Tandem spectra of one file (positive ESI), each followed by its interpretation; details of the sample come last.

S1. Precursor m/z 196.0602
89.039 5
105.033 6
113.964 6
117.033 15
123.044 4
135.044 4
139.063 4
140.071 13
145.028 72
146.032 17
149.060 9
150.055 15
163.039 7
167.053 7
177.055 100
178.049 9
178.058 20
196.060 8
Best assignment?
Ion formula probably C9H10NO4+. Some main peaks are unassigned, so the spectrum may be mixed. It comes off at 112 s.

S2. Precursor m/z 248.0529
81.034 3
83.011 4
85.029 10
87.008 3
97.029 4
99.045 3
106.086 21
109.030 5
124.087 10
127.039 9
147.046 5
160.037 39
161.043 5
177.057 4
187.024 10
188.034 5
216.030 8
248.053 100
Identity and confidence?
Ion C10H11NNaO5+, likely [M+Na]+ of C10H11NO5; structure open. This ion alone may not settle the call. It comes off at 114 s.
Annotated peaks: 81.034 C5H5O+ | 83.011 C2H4NaO2+ | 85.029 C4H5O2+ | 87.008 C3H3O3+ | 97.029 C5H5O2+ | 99.045 C5H7O2+ | 127.039 C6H7O3+ | 160.037 C7H7NNaO2+ (C3H4O3 lost) | 187.024 C8H6NNaO3+• | 188.034 C10H6NO3+ (H5NaO2 lost) | 248.053 C10H11NNaO5+ precursor

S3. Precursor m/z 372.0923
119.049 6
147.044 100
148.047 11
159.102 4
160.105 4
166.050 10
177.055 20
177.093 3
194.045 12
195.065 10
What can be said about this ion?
Ion formula probably C15H18NO10+. It comes off at 116 s.
Candidates for C15H14O10 [M+NH4]+, with the chance of each: O=C(O)CC(O)(C(=O)O)C(OC(=O)C=Cc1ccc(O)cc1)C(=O)O: 0.30 | not listed: 0.70
Annotated peaks: 119.049 C8H7O+ | 147.044 C9H7O2+ | 166.050 C8H8NO3+ | 177.055 C10H9O3+ | 194.045 C9H8NO4+ | 195.065 C10H11O4+

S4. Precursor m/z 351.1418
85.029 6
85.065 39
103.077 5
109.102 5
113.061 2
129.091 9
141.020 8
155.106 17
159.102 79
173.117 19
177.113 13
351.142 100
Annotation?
Ion formula probably C16H24NaO7+. It comes off at 116 s.
Annotated peaks: 85.065 C5H9O+ | 129.091 C7H13O2+ | 155.106 C9H15O2+ | 159.102 C8H15O3+ | 173.117 C9H17O3+ | 177.113 C8H17O4+ | 351.142 C16H24NaO7+ precursor

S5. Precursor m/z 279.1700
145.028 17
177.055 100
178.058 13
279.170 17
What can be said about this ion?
Likely Feruloylcadaverine, COc1cc(C=CC(=O)NCCCCCN)ccc1O (C15H22N2O3, [M+H]+). It comes off at 114 s.
Candidates for C15H22N2O3 [M+H]+, with the chance of each: Feruloylcadaverine, COc1cc(C=CC(=O)NCCCCCN)ccc1O: 0.72 | not listed: 0.28
Annotated peaks: 145.028 C9H5O2+ | 177.055 C10H9O3+ feruloyl acylium | 279.170 C15H23N2O3+ precursor

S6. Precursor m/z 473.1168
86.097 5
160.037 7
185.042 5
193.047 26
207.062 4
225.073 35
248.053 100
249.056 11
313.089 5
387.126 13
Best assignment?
Ion formula probably C20H22N2NaO10+. It comes off at 115 s.
Annotated peaks: 86.097 C5H12N+ | 160.037 C7H7NNaO2+ | 185.042 C6H10NaO5+ | 193.047 C8H10NaO4+ | 207.062 C9H12NaO4+ | 225.073 C9H14NaO5+ | 248.053 C10H11NNaO5+ | 313.089 C12H18NaO8+

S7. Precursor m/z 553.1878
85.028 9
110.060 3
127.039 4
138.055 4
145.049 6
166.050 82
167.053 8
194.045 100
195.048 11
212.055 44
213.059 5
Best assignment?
Tentatively DIBOA dihexose, COc1ccc2c(c1)OC(OC1OC(CO)C(O)C(OC3OC(CO)C(O)C(O)C3O)C1O)C(=O)N2O or a related isomer (C21H29NO15, [M+NH4]+). It comes off at 110 s.
Candidates for C21H29NO15 [M+NH4]+, with the chance of each: DIBOA dihexose, COc1ccc2c(c1)OC(OC1OC(CO)C(O)C(OC3OC(CO)C(O)C(O)C3O)C1O)C(=O)N2O: 0.26 | COc1ccc2c(c1)OC(OC1OC(CO)C(O)C(O)C1O)C(=O)N2OC1OC(CO)C(O)C(O)C1O: 0.13 | COc1ccc2c(c1)OC(OC1OC(COC3OC(CO)C(O)C(O)C3O)C(O)C(O)C1O)C(=O)N2O (in silico): 0.05 | COc1ccc2c(c1)OC(OC1OC(CO)C(OC3OC(CO)C(O)C(O)C3O)C(O)C1O)C(=O)N2O (in silico): 0.03 | DIMBOA + O-Hex-Hex, COc1ccc2c(c1)OC(OC1OC(CO)C(O)C(O)C1OC1OC(CO)C(O)C(O)C1O)C(=O)N2O (in silico): 0.03 | not listed: 0.50
Annotated peaks: 85.028 C4H5O2+ | 145.049 C6H9O4+ | 166.050 C8H8NO3+ | 194.045 C9H8NO4+ | 212.055 C9H10NO5+

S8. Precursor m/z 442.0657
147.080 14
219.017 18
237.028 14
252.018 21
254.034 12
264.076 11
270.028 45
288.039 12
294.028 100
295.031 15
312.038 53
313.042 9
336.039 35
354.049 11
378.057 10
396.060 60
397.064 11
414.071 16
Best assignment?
Precursor loses CO to 414.071, CH2O2 to 396.060. It comes off at 117 s.

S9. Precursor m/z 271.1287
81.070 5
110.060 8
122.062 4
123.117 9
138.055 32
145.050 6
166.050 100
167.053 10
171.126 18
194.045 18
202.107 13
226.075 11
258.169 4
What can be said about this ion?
Ion formula probably C12H19N2O5+. It comes off at 115 s.
Annotated peaks: 81.070 C6H9+ | 110.060 C6H8NO+ | 123.117 C9H15+ | 138.055 C7H8NO2+ | 145.050 C6H9O4+ | 166.050 C8H8NO3+ | 194.045 C9H8NO4+ (C3H11NO lost) | 202.107 C9H16NO4+ (C3H3NO lost)

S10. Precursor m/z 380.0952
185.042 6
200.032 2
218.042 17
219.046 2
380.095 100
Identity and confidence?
[M+Na]+ of C15H19NO9; probably HMBOA + O-Hex, COc1ccc2c(c1)OC(OC1OC(CO)C(O)C(O)C1O)C(=O)N2 or a near isomer. It comes off at 117 s.
Candidates for C15H19NO9 [M+Na]+, with the chance of each: HMBOA + O-Hex, COc1ccc2c(c1)OC(OC1OC(CO)C(O)C(O)C1O)C(=O)N2: 0.70 | cyclo-dopa 5-O-glucoside, O=C(O)C1Cc2cc(OC3OC(CO)C(O)C(O)C3O)c(O)cc2N1: 0.08 | O=C1Nc2ccc(CO)cc2OC1OC1OC(CO)C(O)C(O)C1O: 0.03 | not listed: 0.19
Annotated peaks: 185.042 C6H10NaO5+ | 200.032 C9H7NNaO3+ | 218.042 C9H9NNaO4+ | 380.095 C15H19NNaO9+ precursor

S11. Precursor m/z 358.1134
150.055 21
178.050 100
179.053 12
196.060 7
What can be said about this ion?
[M+H]+ of C15H19NO9; probably HMBOA + O-Hex, COc1ccc2c(c1)OC(OC1OC(CO)C(O)C(O)C1O)C(=O)N2 or a near isomer. It comes off at 118 s.
Candidates for C15H19NO9 [M+H]+, with the chance of each: HMBOA + O-Hex, COc1ccc2c(c1)OC(OC1OC(CO)C(O)C(O)C1O)C(=O)N2: 0.75 | COc1ccc2c(c1)OC(C1OC(CO)C(O)C(O)C1O)C(=O)N2O: 0.03 | not listed: 0.22
Annotated peaks: 150.055 C8H8NO2+ | 178.050 C9H8NO3+ | 196.060 C9H10NO4+

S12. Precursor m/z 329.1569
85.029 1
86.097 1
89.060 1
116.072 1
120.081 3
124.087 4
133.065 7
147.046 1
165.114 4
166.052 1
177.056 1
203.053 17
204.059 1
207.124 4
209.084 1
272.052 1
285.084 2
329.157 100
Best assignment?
Tentative formulas, best first: C20H25O2S+ (33% of fragment height). Low-mass fragments fit 165.114 C8H13N4+, 124.087 C6H10N3+, 120.081 C8H10N+. Often a marker: 120.081 (phenylalanine immonium); isomers are possible. It comes off at 107 s.

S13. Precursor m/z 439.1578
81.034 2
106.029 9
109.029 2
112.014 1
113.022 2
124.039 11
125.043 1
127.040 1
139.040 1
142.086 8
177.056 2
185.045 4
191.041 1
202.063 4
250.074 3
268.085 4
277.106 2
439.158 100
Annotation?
Low-mass fragments fit 142.086 C7H12NO2+, 124.039 C6H6NO2+. It comes off at 109 s.

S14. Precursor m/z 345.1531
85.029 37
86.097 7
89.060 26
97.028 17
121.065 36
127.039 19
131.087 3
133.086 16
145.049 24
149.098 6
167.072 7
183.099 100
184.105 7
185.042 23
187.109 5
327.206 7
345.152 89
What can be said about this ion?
Ion formula probably C14H26NaO8+. It comes off at 111 s.
Annotated peaks: 85.029 C4H5O2+ | 89.060 C4H9O2+ | 97.028 C5H5O2+ | 121.065 C8H9O+ | 127.039 C6H7O3+ | 133.086 C6H13O3+ | 145.049 C6H9O4+ | 183.099 C8H16NaO3+ | 185.042 C6H10NaO5+ | 345.152 C14H26NaO8+ precursor

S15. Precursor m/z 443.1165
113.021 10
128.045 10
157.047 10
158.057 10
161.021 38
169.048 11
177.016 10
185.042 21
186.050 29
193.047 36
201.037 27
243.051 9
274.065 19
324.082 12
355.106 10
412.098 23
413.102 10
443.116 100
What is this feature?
Ion C17H24NaO12+, likely [M+Na]+ of C17H24O12; structure open. It comes off at 113 s.
Annotated peaks: 113.021 C3H6NaO3+ | 157.047 C5H10NaO4+ | 161.021 C7H6NaO3+ | 169.048 C6H10NaO4+ | 177.016 C7H6NaO4+ | 185.042 C6H10NaO5+ | 193.047 C8H10NaO4+ | 201.037 C6H10NaO6+ | 243.051 C10H11O7+ | 324.082 C13H17NaO8+• | 412.098 C16H21NaO11+• | 443.116 C17H24NaO12+ precursor

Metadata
Species: Zea mays with Bacillus subtilis
MS platform: Q-Exactive
Preparation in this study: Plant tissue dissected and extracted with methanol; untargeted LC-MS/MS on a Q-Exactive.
Extract: methanol
Material: corn plant tissue
Treatment: Bacillus subtilis inoculation
Study: Corn-Bacillus Interaction V
Keywords: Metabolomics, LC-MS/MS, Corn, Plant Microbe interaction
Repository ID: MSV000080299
